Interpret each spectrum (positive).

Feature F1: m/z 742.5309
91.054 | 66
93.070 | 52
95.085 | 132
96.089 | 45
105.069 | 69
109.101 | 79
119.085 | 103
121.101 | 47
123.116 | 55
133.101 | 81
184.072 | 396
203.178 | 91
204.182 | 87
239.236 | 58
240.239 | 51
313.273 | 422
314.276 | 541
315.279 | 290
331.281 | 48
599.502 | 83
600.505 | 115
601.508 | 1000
Ion formula probably C39H78NNaO8P+. This spectrum alone may not be enough to confirm it. tR 50.0 min.
Peak formulas, by exact mass: 91.054 C7H7+; 93.070 C7H9+; 95.085 C7H11+; 105.069 C8H9+; 109.101 C8H13+; 119.085 C9H11+; 121.101 C9H13+; 123.116 C9H15+; 133.101 C10H13+; 203.178 C15H23+; 239.236 C16H31O+; 313.273 C19H37O3+; 331.281 C19H39O4+; 600.505 C33H72NNaO4P+

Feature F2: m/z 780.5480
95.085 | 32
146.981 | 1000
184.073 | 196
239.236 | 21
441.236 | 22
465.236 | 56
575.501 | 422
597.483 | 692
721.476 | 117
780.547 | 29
C42H80NNaO8P+; most likely C42H80NO8P as [M+Na]+. No structure assigned. Class: Glycerophospholipids. tR 50.2 min.
Peak formulas, by exact mass: 146.981 C2H5NaO4P+; 465.236 C23H39NaO6P+; 721.476 C39H71NaO8P+ (loss of C3H9N); 780.547 C42H80NNaO8P+ (precursor)

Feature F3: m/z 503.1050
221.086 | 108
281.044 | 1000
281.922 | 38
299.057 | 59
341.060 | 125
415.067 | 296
Likely siloxane background ion. A better scan would help confirm this. tR 50.4 min.

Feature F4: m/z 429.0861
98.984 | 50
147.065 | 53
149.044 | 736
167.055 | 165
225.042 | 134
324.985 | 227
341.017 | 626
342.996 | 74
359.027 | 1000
Likely siloxane background ion. tR 50.5 min.

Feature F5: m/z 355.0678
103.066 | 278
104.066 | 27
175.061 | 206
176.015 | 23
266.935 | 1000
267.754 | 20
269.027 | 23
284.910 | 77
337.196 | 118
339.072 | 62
Likely siloxane background ion. A better scan would help confirm this. tR 50.5 min.

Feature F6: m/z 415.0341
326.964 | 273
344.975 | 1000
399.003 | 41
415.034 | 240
Likely inorganic or metal-containing ion. tR 50.6 min.

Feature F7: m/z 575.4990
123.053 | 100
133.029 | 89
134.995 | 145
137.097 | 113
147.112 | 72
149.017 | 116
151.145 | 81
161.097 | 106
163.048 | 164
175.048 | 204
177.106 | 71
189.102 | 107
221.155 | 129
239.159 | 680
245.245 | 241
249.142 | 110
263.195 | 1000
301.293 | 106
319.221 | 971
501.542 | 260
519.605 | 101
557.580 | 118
Composition C37H67O4+; not identified further. A better scan would help confirm this. Much of the strong signal is not assigned to this ion. tR 50.8 min.

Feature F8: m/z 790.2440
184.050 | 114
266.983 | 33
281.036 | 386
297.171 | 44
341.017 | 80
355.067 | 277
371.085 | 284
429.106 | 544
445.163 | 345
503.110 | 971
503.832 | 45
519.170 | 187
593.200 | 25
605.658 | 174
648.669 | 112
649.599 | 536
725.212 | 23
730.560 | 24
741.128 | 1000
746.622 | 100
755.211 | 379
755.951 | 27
Likely siloxane background ion. A better scan would help confirm this. tR 50.8 min.

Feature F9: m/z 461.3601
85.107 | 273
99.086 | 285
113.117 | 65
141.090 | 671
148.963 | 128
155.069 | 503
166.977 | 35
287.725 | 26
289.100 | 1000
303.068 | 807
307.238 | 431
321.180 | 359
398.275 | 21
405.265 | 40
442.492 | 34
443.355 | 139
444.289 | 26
Ion formula probably C29H49O4+. Much of the strong signal is not assigned to this ion. tR 50.8 min.

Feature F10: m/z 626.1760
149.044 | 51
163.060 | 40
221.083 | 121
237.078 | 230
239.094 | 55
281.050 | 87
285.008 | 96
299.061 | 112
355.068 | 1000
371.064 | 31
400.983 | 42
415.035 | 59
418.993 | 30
Likely siloxane background ion. tR 51.0 min.

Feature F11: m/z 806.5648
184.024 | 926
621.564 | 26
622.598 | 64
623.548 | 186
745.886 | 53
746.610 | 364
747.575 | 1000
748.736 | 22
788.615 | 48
Ion formula probably C46H81NO8P+. A better scan would help confirm this. tR 51.0 min.

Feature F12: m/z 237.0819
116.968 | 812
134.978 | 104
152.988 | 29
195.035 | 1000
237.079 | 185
Likely calcium adduct ion: CaC8H21O3S+. tR 51.1 min.

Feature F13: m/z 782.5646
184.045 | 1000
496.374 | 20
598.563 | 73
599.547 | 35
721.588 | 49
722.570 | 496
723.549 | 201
Ion formula probably C44H81NO8P+. tR 51.1 min.

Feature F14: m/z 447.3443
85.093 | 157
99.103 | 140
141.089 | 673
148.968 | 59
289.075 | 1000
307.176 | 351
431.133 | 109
Ion formula probably C28H47O4+. A better scan would help confirm this. Much of the strong signal is not assigned to this ion. tR 51.1 min.

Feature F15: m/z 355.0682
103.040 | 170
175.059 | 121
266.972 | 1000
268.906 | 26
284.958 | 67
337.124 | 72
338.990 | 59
Likely siloxane background ion. A better scan would help confirm this. tR 51.5 min.

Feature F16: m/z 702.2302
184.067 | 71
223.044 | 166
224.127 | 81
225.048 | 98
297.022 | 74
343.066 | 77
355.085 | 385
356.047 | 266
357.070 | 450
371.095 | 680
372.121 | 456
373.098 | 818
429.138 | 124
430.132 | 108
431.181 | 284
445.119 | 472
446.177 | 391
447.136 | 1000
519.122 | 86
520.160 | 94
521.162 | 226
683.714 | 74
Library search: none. Ranked ion formulas (unconfirmed): C41H36NO10+ 0.40. tR 51.8 min.

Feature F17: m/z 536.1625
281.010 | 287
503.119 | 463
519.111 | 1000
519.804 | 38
Likely siloxane background ion. A better scan would help confirm this. tR 51.8 min.

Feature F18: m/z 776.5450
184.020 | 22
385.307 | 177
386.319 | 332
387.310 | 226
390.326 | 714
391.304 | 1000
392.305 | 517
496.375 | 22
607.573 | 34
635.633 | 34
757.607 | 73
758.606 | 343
Ion formula probably C45H77NO7P+. The selected precursor is its M+2 isotope peak. tR 51.8 min.

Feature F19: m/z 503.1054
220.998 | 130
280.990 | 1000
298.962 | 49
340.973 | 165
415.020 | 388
Likely siloxane background ion. A better scan would help confirm this. tR 51.9 min.

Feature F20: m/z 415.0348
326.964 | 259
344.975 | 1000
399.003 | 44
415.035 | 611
Likely inorganic or metal-containing ion. tR 51.9 min.

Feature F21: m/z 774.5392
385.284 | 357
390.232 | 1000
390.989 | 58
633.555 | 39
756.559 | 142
Composition C45H77NO7P+; not identified further. Class: Glycerophospholipids. A better scan would help confirm this. tR 51.9 min.
Peak formulas, by exact mass: 385.284 C22H42O3P+

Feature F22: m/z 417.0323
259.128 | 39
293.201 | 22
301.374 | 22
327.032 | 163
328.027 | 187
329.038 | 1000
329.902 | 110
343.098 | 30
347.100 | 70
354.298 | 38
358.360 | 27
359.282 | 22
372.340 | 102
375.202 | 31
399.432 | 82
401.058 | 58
Likely inorganic or metal-containing ion. A better scan would help confirm this. tR 51.9 min.

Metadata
Sample origin: Mus musculus
Instrument: LTQ Orbitrap Velos Pro
Time: 2 days
Material: lung
Method: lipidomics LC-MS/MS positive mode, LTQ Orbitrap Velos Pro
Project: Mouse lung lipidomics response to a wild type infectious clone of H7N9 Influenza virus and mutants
Keywords: omics, lipidomics, H7N9
Accession: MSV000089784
